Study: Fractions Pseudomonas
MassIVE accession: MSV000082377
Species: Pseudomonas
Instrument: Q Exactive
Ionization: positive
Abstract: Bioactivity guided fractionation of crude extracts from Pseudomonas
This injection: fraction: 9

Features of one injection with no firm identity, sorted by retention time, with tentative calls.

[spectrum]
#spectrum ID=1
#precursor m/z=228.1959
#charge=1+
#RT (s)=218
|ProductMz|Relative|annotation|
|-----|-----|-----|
|81.0700|187|C6H9+|
|83.0856|67|C6H11+|
|88.0393|864|C3H6NO2+|
|95.0855|307|C7H11+|
|109.1012|128|C8H13+|
|151.1480|237|C11H19+ (C2H7NO2 lost)|
|168.1746|999|C11H22N+ (C2H4O2 lost)|
|175.1480|76|C13H19+ (2 H2O + NH3 lost)|
|228.1958|499|C13H26NO2+ precursor|
-> Ion C13H26NO2+, likely [M+H]+ of C13H25NO2; structure open.

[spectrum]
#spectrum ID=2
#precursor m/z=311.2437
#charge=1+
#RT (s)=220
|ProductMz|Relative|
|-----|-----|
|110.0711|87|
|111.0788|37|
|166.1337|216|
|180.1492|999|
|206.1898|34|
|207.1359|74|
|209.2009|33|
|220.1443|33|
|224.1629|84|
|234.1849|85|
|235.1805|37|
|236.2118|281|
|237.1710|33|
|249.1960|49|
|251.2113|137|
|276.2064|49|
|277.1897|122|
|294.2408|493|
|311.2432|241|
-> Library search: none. Ranked ion formulas (unconfirmed): C16H31N4O2+ 0.24. Precursor loses C2H5NO2 to 236.2118. Low-mass fragments fit 110.0711 C5H8N3+.

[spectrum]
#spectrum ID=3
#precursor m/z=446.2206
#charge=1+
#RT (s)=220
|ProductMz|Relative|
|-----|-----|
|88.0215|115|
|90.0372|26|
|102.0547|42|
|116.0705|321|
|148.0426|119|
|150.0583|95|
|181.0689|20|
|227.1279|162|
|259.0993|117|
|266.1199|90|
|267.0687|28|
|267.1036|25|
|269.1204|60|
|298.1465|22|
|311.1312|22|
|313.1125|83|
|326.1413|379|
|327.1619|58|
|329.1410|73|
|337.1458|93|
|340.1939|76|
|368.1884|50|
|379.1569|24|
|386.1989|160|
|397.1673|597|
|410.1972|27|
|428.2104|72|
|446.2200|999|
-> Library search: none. Ranked ion formulas (unconfirmed): C21H36NO7S+ 0.88. If right, neutral C21H35NO7S, [M+H]+. Assuming C21H36NO7S+: main product ions: 428.2104 C21H34NO6S+, 410.1972 C21H32NO5S+, 397.1673 C20H29O6S+, 386.1989 C19H32NO5S+, 379.1569 C20H27O5S+, 368.1884 C19H30NO4S+, 340.1939 C18H30NO3S+, 337.1458 C18H25O4S+, 329.1410 C16H25O5S+, 327.1619 C17H27O4S+, 326.1413 C16H24NO4S+, 269.1204 C14H21O3S+, 267.1036 C14H19O3S+, 266.1199 C14H20NO2S+, 259.0993 C12H19O4S+, 227.1279 C12H19O4+, 150.0583 C5H12NO2S+, 148.0426 C5H10NO2S+, 116.0705 C5H10NO2+, 102.0547 C4H8NO2+, 90.0372 C3H8NS+, 88.0215 C3H6NS+. Precursor loses H2O to 428.2104, C2H4O2 to 386.1989.

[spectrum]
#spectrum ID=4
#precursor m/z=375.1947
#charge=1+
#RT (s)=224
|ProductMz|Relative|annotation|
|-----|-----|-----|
|76.0217|84|C2H6NS+|
|79.0543|90|C6H7+|
|81.0700|385|C6H9+|
|91.0541|85|C7H7+|
|93.0698|87|C7H9+|
|95.0491|104|C6H7O+|
|95.0854|438|C7H11+|
|97.1012|82|C7H13+|
|105.0698|112|C8H9+|
|107.0854|106|C8H11+|
|116.0163|372|C4H6NOS+|
|119.0854|209|C9H11+|
|121.1011|66|C9H13+|
|133.1010|114|C10H13+|
|135.1166|139|C10H15+|
|137.1323|606|C10H17+|
|144.0113|273|C5H6NO2S+|
|161.1324|443|C12H17+|
|162.0218|999|C5H8NO3S+|
|169.1045|73|C10H17S+|
|179.0483|79||
|179.1428|418|C12H19O+|
|195.1199|79|C12H19S+|
|254.1568|86|C14H24NOS+|
|255.1411|77|C14H23O2S+|
|282.1513|87|C15H24NO2S+ (C2H7NO3 lost)|
|358.1683|80|C17H28NO5S+ (NH3 lost)|
|375.1939|61|C17H31N2O5S+ precursor|
-> Best ion formula, uncertain: C17H31N2O5S+.

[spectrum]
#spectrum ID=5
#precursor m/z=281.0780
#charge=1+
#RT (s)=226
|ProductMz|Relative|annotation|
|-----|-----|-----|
|100.0214|194|C4H6NS+|
|102.0171|109||
|102.0371|685|C4H8NS+|
|115.0448|95||
|116.0527|45|C5H10NS+|
|128.0527|999|C6H10NS+|
|162.0406|314|C6H12NS2+|
|180.0474|52|C9H10NOS+|
|190.0319|976|C10H8NOS+ (C3H9NS lost)|
|221.0740|33||
|281.0773|953|C13H17N2OS2+ precursor|
-> Tentatively CN1CCSC1C1CSC(c2ccccc2O)=N1 (C13H16N2OS2, [M+H]+).
Ranked candidates for C13H16N2OS2 [M+H]+: CN1CCSC1C1CSC(c2ccccc2O)=N1, p=67%; other, p=33%

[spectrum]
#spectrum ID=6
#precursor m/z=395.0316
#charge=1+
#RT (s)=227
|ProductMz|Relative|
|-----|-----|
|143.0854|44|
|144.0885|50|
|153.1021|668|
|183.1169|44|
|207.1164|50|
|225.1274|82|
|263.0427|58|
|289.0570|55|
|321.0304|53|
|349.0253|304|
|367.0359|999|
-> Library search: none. No confident formula. Precursor loses CO to 367.0359, CH2O2 to 349.0253. Low-mass fragments fit 153.1021 C8H13N2O+.

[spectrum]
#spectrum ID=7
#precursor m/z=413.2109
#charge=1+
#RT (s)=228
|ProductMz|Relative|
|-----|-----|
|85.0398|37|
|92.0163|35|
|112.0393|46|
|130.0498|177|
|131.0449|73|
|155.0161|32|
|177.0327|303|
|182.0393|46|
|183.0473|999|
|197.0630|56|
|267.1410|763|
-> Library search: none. Ranked ion formulas (unconfirmed): C20H33N2O5S+ 0.39. Low-mass fragments fit 130.0498 C5H8NO3+.

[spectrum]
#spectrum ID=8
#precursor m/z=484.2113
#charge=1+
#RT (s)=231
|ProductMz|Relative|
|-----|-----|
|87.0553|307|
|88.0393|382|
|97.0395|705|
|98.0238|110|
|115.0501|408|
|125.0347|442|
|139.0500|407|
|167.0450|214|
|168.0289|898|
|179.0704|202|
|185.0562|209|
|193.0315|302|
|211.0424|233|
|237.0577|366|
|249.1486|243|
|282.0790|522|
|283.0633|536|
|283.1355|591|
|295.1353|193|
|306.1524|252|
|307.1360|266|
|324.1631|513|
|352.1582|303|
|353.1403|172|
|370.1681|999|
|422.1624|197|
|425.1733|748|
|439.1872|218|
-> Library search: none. Ranked ion formulas (unconfirmed): C22H34N3O7S+ 0.62. If right, neutral C22H33N3O7S, [M+H]+. Assuming C22H34N3O7S+: peaks explained: 439.1872 C21H31N2O6S+, 425.1733 C20H29N2O6S+, 422.1624 C21H28NO6S+, 370.1681 C18H28NO5S+, 353.1403 C18H25O5S+, 352.1582 C18H26NO4S+, 324.1631 C17H26NO3S+, 307.1360 C17H23O3S+, 306.1524 C17H24NO2S+, 295.1353 C16H23O3S+, 283.1355 C15H23O3S+, 283.0633 C13H15O5S+, 282.0790 C13H16NO4S+, 249.1486 C15H21O3+, 237.0577 C12H13O3S+, 211.0424 C10H11O3S+, 193.0315 C10H9O2S+, 185.0562 C7H9N2O4+, 179.0704 C10H11O3+, 168.0289 C7H6NO4+, 167.0450 C7H7N2O3+, 139.0500 C6H7N2O2+, 125.0347 C5H5N2O2+, 115.0501 C4H7N2O2+, 98.0238 C4H4NO2+, 97.0395 C4H5N2O+, 88.0393 C3H6NO2+, 87.0553 C3H7N2O+.

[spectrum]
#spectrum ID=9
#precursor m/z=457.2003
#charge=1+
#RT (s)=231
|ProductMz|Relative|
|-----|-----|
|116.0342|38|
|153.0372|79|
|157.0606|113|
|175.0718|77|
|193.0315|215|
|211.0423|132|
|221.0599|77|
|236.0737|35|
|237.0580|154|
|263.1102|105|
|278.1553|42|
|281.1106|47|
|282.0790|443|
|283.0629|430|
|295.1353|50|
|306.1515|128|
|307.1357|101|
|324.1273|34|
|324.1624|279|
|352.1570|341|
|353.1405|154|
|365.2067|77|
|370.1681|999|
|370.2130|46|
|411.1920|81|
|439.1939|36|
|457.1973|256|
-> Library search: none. Ranked ion formulas (unconfirmed): C21H33N2O7S+ 0.51. If right, neutral C21H32N2O7S, [M+H]+. Assuming C21H33N2O7S+: peaks explained: 370.1681 C18H28NO5S+, 365.2067 C19H29N2O5+, 353.1405 C18H25O5S+, 352.1570 C18H26NO4S+, 324.1624 C17H26NO3S+, 307.1357 C17H23O3S+, 306.1515 C17H24NO2S+, 295.1353 C16H23O3S+, 283.0629 C13H15O5S+, 282.0790 C13H16NO4S+, 263.1102 C15H19O2S+, 237.0580 C12H13O3S+, 211.0423 C10H11O3S+, 193.0315 C10H9O2S+, 175.0718 C6H11N2O4+, 157.0606 C6H9N2O3+, 153.0372 C8H9OS+.

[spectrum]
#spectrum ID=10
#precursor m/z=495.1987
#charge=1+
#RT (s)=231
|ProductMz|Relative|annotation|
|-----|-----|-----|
|129.0698|50|C10H9+|
|131.0857|37||
|141.0698|177|C11H9+|
|143.0854|999|C11H11+|
|145.1012|46||
|155.0854|123|C12H11+|
|165.0707|42|C10H10FO+|
|169.1009|187|C13H13+|
|181.1010|156|C14H13+|
|183.0804|57||
|183.1166|322|C14H15+|
|185.0918|286||
|197.1327|115||
|199.1481|33||
|201.0908|40||
|207.1167|312||
|209.1323|240||
|225.1277|554||
|227.1430|320||
|243.1374|275|C16H19O2+|
|245.1526|405|C16H21O2+|
|250.0436|304||
|251.0512|121||
|297.2604|59||
|315.2703|51||
|332.2786|36||
|333.2829|135||
|495.1983|123|C26H30F3O6+ precursor|
-> Best ion formula, uncertain: C26H30F3O6+.
Ranked candidates for C26H29F3O6 [M+H]+: C=C1C(=O)OC2C1CCC(COC(C(=O)OCC)c1ccc(C(F)(F)F)cc1)=CCCC1(C)OC21, p=14%; C=C1C(=O)OC2C1CCC(COC(C(=O)OCC)c1ccccc1C(F)(F)F)=CCCC1(C)OC21, p=11%; other, p=75%

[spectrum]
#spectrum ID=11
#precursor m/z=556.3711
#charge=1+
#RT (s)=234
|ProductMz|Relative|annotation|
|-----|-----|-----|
|84.0809|283|C5H10N+|
|86.0601|84|C4H8NO+|
|129.1022|999|C6H13N2O+|
|186.1239|46|C8H16N3O2+|
|189.0870|173|C7H13N2O4+|
|556.3715|148|C27H50N5O7+ precursor|
-> Best ion formula, uncertain: C27H50N5O7+.
Ranked candidates for C27H49N5O7 [M+H]+: CCCCCCCCCCCC(=O)NCC(=O)NCC(=O)N1CC(O)CC1C(=O)NC(CCCCN)C(=O)O, p=11%; other, p=89%

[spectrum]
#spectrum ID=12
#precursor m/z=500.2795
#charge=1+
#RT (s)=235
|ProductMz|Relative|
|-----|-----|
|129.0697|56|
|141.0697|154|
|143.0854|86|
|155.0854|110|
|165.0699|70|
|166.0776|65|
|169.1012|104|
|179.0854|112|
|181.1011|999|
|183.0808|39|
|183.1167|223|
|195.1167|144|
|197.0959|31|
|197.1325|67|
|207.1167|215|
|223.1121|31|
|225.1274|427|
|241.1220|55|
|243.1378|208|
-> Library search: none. Ranked ion formulas (unconfirmed): C32H38NO4+ 0.73. Assuming C32H38NO4+: fragments: 243.1378 C16H19O2+, 241.1220 C16H17O2+, 225.1274 C16H17O+, 207.1167 C16H15+, 197.1325 C15H17+, 195.1167 C15H15+, 183.1167 C14H15+, 181.1011 C14H13+, 179.0854 C14H11+, 169.1012 C13H13+, 165.0699 C13H9+, 155.0854 C12H11+, 143.0854 C11H11+, 141.0697 C11H9+, 129.0697 C10H9+.

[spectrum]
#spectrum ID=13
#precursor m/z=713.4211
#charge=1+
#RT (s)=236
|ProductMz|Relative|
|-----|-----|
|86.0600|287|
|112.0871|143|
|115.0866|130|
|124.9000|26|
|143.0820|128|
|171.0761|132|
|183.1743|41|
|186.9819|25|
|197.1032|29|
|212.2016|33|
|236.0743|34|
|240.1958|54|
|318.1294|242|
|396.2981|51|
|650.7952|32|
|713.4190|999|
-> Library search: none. No confident formula. Low-mass fragments fit 171.0761 C7H11N2O3+, 115.0866 C5H11N2O+, 86.0600 C4H8NO+.

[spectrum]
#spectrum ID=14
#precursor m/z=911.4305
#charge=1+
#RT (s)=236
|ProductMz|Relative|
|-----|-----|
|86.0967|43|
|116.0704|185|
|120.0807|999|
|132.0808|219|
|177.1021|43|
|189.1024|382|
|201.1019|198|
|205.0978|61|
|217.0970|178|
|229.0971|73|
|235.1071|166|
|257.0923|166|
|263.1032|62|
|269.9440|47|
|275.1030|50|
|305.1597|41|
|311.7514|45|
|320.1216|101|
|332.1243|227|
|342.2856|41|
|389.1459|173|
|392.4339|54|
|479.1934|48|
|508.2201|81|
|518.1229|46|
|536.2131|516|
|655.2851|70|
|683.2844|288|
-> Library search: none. No confident formula. Low-mass fragments fit 132.0808 C9H10N+, 120.0807 C8H10N+, 116.0704 C5H10NO2+. Often a marker: 120.0807 (phenylalanine immonium); isomers are possible.

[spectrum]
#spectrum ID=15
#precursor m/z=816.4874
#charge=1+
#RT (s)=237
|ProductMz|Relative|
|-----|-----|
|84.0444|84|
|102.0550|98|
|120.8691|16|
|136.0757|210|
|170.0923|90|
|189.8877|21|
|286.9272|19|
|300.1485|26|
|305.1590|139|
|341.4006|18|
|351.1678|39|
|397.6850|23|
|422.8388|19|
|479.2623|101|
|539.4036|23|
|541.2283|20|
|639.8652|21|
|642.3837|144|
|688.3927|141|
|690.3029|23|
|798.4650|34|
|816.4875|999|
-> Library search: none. No confident formula. Low-mass fragments fit 136.0757 C8H10NO+, 102.0550 C4H8NO2+, 84.0444 C4H6NO+. Often a marker: 136.0757 (tyrosine immonium), 84.0444 (glutamate or glutamine fragment); isomers are possible.

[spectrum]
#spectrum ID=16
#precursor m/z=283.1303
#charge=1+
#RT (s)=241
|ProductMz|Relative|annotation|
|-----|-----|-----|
|181.1009|135|C14H13+|
|265.1195|999|C16H18NaO2+ (H2O lost)|
|265.1805|34||
|283.1300|966|C16H20NaO3+ precursor|
-> Best ion formula, uncertain: C16H20NaO3+. This ion alone may not settle the call.

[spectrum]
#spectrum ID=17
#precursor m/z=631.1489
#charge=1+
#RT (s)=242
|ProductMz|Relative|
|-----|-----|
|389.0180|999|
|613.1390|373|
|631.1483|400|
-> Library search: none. Ranked ion formulas (unconfirmed): C20H32N4O17P+ 0.57. If right, neutral C20H31N4O17P, [M+H]+. Precursor loses H2O to 613.1390.

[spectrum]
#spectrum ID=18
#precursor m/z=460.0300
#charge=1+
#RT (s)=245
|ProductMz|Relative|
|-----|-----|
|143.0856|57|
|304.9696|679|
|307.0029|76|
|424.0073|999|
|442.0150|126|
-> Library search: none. No confident formula. Precursor loses 2 H2O to 424.0073. Low-mass fragments fit 143.0856 C11H11+.

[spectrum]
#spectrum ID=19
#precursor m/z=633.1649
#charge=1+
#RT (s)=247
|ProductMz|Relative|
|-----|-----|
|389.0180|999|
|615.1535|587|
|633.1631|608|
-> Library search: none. Ranked ion formulas (unconfirmed): C39H25N2O7+ 0.25. Precursor loses H2O to 615.1535.
